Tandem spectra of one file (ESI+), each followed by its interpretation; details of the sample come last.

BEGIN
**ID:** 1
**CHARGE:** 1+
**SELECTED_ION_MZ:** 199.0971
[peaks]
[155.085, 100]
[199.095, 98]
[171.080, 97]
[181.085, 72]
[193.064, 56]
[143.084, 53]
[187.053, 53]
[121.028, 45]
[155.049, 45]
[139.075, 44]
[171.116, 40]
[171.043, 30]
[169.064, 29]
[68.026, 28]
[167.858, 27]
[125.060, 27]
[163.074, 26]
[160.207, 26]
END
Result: By mass alone: 155.085 C12H11+. No confident formula. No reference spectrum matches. Retention time: 29 s.

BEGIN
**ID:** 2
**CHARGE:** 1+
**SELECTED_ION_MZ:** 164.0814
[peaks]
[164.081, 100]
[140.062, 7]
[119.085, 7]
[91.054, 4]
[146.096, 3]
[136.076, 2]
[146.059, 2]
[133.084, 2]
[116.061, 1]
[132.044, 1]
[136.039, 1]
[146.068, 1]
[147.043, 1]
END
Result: Best ion formula, uncertain: C8H10N3O+. May be an in-source fragment. Retention time: 51 s.

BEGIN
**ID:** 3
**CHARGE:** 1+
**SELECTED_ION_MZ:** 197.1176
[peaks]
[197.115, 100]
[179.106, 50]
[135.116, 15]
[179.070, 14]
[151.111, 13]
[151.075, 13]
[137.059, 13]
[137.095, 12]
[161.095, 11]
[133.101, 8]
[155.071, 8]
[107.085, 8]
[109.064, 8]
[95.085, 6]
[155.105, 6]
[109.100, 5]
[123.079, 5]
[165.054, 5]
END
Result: Losses from the precursor: C3H6 to 155.071, CH2O2 to 151.111, C2H6O to 151.075, CH2O2 + H2O to 133.101. By mass alone: 151.111 C10H15O+, 151.075 C9H11O2+, 137.095 C9H13O+, 137.059 C8H9O2+, 135.116 C10H15+, 133.101 C10H13+, 109.064 C7H9O+, 107.085 C8H11+, 95.085 C7H11+. No confident formula. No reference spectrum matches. Retention time: 48 s.

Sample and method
Source given for the study: environmental samples
Acquired on: LTQ Orbitrap Elite
Preparation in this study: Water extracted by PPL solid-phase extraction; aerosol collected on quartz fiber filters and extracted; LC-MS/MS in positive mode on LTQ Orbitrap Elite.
Sample: site: Imperial Beach; latitude and longitude as deposited: 32.58 N, 117.13 W; method: LC-MS/MS positive mode, LTQ Orbitrap Elite; setting: coastal air; material: aerosol
Dataset: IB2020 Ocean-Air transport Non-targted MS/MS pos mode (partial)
